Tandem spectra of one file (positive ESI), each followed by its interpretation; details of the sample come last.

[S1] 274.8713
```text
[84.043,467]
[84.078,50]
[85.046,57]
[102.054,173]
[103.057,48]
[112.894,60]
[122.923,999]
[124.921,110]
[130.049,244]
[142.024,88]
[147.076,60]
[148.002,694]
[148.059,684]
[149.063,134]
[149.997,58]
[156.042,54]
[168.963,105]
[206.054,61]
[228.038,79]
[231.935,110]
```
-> Unknown. tR 0.4 min.

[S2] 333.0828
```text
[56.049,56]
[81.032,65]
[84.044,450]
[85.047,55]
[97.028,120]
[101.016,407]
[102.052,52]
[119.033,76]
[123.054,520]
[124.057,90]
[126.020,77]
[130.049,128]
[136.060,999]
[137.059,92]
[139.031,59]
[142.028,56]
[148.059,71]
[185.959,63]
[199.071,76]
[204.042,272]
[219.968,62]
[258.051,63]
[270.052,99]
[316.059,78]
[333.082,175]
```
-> Small ions: 130.049 C5H8NO3+, 97.028 C5H5O2+, 84.044 C4H6NO+, 56.049 C3H6N+. tR 0.9 min.

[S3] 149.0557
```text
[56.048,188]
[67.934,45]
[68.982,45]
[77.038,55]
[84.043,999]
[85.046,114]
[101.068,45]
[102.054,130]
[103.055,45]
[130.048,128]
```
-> Small ions: 102.054 C4H8NO2+, 84.043 C4H6NO+, 77.038 C6H5+. tR 1.4 min.

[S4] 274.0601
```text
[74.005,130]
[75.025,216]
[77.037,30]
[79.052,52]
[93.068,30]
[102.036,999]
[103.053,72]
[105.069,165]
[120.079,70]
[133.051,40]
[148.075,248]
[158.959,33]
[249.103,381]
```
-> Ion formula probably C13H14ClNNaO2+. Another ion of the same compound would help confirm this. Much of the strong signal is not assigned to this ion. tR 5.8 min.

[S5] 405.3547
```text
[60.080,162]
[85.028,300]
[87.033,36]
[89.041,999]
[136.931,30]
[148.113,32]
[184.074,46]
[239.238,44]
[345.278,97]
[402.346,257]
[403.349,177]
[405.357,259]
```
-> Small ions: 85.028 C4H5O2+, 60.080 C3H10N+. tR 8.3 min.

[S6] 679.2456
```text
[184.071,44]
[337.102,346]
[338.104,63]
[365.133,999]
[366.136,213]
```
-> Formula candidates: C35H39N2O12+, score 0.08. tR 8.6 min.

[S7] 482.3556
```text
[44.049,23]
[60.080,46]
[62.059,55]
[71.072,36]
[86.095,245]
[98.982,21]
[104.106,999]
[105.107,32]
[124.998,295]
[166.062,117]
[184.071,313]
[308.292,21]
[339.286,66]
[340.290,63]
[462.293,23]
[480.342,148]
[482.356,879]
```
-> Likely the lipid LPC O-16:0 (C24H52NO6P, [M+H]+). tR 8.9 min.
Assigned peaks: 482.356: precursor | 339.286: C21H39O3+ | 184.071: C5H15NO4P+ | 166.062: C5H13NO3P+ | 124.998: C2H6O4P+ | 104.106: C5H14NO+ | 86.095: C5H12N+ | 62.059: C2H8NO+ | 60.080: C3H10N+

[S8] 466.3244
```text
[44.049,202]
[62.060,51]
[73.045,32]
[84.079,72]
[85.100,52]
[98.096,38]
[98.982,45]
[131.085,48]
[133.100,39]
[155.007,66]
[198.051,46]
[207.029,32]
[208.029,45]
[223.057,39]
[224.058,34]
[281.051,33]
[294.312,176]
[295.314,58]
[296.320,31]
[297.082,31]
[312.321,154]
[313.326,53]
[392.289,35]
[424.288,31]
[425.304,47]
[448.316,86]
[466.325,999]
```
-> Likely the lipid LPE O-18:1 (C23H48NO6P, [M+H]+). tR 9.6 min.
Assigned peaks: 466.325: precursor | 448.316: C23H47NO5P+ (loss of H2O) | 392.289: C20H43NO4P+ (loss of C3H6O2) | 312.321: C20H42NO+ | 294.312: C20H40N+ | 198.051: C5H13NO5P+ | 133.100: C10H13+ | 131.085: C10H11+ | 98.096: C6H12N+ | 85.100: C6H13+ | 84.079: C5H10N+ | 62.060: C2H8NO+ | 44.049: C2H6N+

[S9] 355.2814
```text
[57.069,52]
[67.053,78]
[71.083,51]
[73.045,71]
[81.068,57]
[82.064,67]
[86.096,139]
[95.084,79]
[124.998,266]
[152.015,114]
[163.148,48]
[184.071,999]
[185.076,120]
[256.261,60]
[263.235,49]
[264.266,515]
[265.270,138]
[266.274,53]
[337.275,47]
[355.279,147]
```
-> Small ions: 95.084 C7H11+, 86.096 C5H12N+, 82.064 C5H8N+, 81.068 C6H9+, 67.053 C5H7+, 57.069 C4H9+. tR 9.8 min.

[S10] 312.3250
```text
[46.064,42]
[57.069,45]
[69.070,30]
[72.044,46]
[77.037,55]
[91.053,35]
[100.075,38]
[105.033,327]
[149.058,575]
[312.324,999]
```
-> Small ions: 100.075 C5H10NO+, 91.053 C7H7+, 77.037 C6H5+, 72.044 C3H6NO+, 69.070 C5H9+, 57.069 C4H9+, 46.064 C2H8N+. tR 11.2 min.

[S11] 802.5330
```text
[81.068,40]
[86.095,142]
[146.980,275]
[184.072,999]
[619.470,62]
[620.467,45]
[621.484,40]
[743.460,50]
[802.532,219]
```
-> Ion formula probably C44H78NNaO8P+. Likely class: Glycerophospholipids. tR 12.1 min.
Assigned peaks: 802.532: precursor | 621.484: C41H65O4+ | 146.980: C2H5NaO4P+ | 86.095: C5H12N+ | 81.068: C6H9+

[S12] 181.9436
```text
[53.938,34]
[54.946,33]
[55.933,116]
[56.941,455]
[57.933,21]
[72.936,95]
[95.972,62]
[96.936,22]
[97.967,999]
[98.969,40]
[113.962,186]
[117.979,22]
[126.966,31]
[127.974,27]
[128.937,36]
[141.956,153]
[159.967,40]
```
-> Reads as inorganic or metal-containing ion. tR 15.7 min.

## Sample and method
Source: Mus musculus
Acquired on: impact II
This injection: method: reversed-phase C18, positive mode, Impact II QTOF
Study: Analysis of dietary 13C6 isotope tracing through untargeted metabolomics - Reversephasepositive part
Tags: Kidney
